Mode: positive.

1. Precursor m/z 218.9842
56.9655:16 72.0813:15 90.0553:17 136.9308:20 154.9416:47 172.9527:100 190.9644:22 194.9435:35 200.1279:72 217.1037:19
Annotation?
Reads as inorganic or metal-containing ion. This scan alone may not settle the call. (p = 0.78). Observed at 79 s.

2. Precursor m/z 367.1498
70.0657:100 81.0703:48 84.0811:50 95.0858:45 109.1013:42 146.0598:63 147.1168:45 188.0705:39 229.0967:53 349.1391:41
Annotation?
Best ion formula, uncertain: C17H23N2O7+. This spectrum alone may not be enough to confirm it. (p = 0.60). Observed at 79 s.
Peak formulas, by exact mass: 70.0657 C4H8N+; 81.0703 C6H9+; 84.0811 C5H10N+; 95.0858 C7H11+; 109.1013 C8H13+; 146.0598 C9H8NO+; 147.1168 C11H15+; 188.0705 C11H10NO2+; 229.0967 C13H13N2O2+; 349.1391 C17H21N2O6+ (H2O lost)

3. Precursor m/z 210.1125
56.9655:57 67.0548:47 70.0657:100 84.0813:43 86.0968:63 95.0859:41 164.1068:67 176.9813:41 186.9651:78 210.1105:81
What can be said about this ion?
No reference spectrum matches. Formula: undetermined. Losses from the precursor: CH2O2 to 164.1068. By mass alone: 95.0859 C7H11+, 86.0968 C5H12N+, 84.0813 C5H10N+, 70.0657 C4H8N+, 67.0548 C5H7+. Commonly read as 86.0968 (leucine or isoleucine immonium), 84.0813 (lysine or pipecolate immonium), 70.0657 (proline immonium), though other structures fit. Observed at 80 s.

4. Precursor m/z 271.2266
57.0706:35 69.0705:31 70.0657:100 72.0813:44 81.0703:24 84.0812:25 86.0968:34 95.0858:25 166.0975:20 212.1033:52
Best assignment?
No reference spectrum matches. Formula: undetermined. By mass alone: 95.0858 C7H11+, 81.0703 C6H9+, 70.0657 C4H8N+, 69.0705 C5H9+, 57.0706 C4H9+. Commonly read as 70.0657 (proline immonium), though other structures fit. Observed at 80 s.

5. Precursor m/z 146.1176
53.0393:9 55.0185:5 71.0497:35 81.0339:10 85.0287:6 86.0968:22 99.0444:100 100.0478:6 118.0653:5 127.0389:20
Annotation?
Ion formula C7H16NO2+; adduct and structure open. Much of the strong signal is not assigned to this ion. Observed at 80 s.

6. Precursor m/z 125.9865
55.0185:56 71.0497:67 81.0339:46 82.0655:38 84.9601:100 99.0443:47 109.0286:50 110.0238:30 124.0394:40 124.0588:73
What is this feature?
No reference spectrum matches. Formula: undetermined. Observed at 81 s.

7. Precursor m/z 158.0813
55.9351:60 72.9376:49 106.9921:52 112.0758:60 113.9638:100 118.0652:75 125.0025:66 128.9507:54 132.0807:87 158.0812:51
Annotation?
Best ion formula, uncertain: C7H12NO3+. This spectrum alone may not be enough to confirm it. Much of the strong signal is not assigned to this ion. Observed at 82 s.

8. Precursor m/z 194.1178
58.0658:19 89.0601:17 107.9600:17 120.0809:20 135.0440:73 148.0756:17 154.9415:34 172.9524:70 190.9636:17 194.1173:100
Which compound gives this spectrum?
Likely formula C11H15NO2 ([M+H]+, ion C11H16NO2+). (p = 0.81). Observed at 82 s.
Peak formulas, by exact mass: 58.0658 C3H8N+; 120.0809 C8H10N+ (C3H6O2 lost); 135.0440 C8H7O2+ (C3H9N lost); 148.0756 C9H10NO+ (C2H6O lost); 194.1173 precursor

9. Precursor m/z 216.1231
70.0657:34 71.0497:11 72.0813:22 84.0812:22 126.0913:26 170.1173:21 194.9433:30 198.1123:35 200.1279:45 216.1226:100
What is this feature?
Best ion formula, uncertain: C10H18NO4+. (p = 0.76). Observed at 82 s.
Peak formulas, by exact mass: 70.0657 C4H8N+; 71.0497 C4H7O+; 72.0813 C4H10N+; 84.0812 C5H10N+; 126.0913 C7H12NO+ (C3H6O3 lost); 170.1173 C9H16NO2+ (CH2O2 lost); 198.1123 C10H16NO3+ (H2O lost); 216.1226 precursor

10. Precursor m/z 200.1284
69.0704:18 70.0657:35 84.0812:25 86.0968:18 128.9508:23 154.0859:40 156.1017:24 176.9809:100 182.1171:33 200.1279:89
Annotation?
Best ion formula, uncertain: C10H18NO3+. (p = 0.78). Observed at 82 s.
Peak formulas, by exact mass: 69.0704 C5H9+; 70.0657 C4H8N+; 84.0812 C5H10N+; 86.0968 C5H12N+; 154.0859 C8H12NO2+ (C2H6O lost); 156.1017 C8H14NO2+ (C2H4O lost); 182.1171 C10H16NO2+ (H2O lost); 200.1279 precursor

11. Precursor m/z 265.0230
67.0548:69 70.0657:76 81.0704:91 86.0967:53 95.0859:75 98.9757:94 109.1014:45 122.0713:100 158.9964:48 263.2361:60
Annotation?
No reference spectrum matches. Formula: undetermined. By mass alone: 70.0657 C4H8N+. Commonly read as 70.0657 (proline immonium), though other structures fit. Observed at 82 s.

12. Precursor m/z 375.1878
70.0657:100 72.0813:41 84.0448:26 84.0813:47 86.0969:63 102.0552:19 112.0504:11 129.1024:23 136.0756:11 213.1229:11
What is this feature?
Likely formula C15H26N4O7 ([M+H]+, ion C15H27N4O7+). (p = 0.78). Observed at 83 s.
Ranked candidates for C15H26N4O7 [M+H]+: Gln-Asp-Ile, CCC(C)C(NC(=O)C(CC(=O)O)NC(=O)C(N)CCC(N)=O)C(=O)O (7%); Asn-Glu-Ile, CCC(C)C(NC(=O)C(CCC(=O)O)NC(=O)C(N)CC(N)=O)C(=O)O (3%); none of these (90%)
Peak formulas, by exact mass: 70.0657 C4H8N+; 72.0813 C4H10N+; 84.0448 C4H6NO+; 84.0813 C5H10N+; 86.0969 C5H12N+; 102.0552 C4H8NO2+; 112.0504 C4H6N3O+; 129.1024 C6H13N2O+; 136.0756 C8H10NO+; 213.1229 C10H17N2O3+

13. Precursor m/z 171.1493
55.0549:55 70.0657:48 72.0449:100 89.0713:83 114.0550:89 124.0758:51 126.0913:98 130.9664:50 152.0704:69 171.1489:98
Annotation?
Best ion formula, uncertain: C9H19N2O+. (p = 0.56). Observed at 85 s.
Peak formulas, by exact mass: 55.0549 C4H7+; 70.0657 C4H8N+; 72.0449 C3H6NO+ (C6H13N lost); 89.0713 C3H9N2O+ (C6H10 lost); 126.0913 C7H12NO+ (C2H7N lost); 171.1489 precursor

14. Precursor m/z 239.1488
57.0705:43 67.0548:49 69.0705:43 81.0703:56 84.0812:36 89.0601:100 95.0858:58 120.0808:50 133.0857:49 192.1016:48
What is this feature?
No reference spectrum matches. Formula: undetermined. By mass alone: 120.0808 C8H10N+, 89.0601 C4H9O2+, 84.0812 C5H10N+, 69.0705 C5H9+, 67.0548 C5H7+, 57.0705 C4H9+. Commonly read as 120.0808 (phenylalanine immonium), 89.0601 (polyethylene glycol unit), 84.0812 (lysine or pipecolate immonium), though other structures fit. Observed at 85 s.

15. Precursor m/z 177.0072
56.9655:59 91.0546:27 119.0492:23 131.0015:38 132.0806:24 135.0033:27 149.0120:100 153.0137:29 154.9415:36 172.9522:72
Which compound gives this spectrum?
Reads as iron adduct ion (FeC2H9N4O2+). (p = 0.94). Observed at 86 s.

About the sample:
Sample origin: Mus musculus
Acquired on: Q Exactive Plus
Health: acute Chagas disease
Strain: C3H/HeJ
Time: 17 days after infection
Method: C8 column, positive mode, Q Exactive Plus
Material: liver
Treatment: infected, vehicle (water)
Dataset: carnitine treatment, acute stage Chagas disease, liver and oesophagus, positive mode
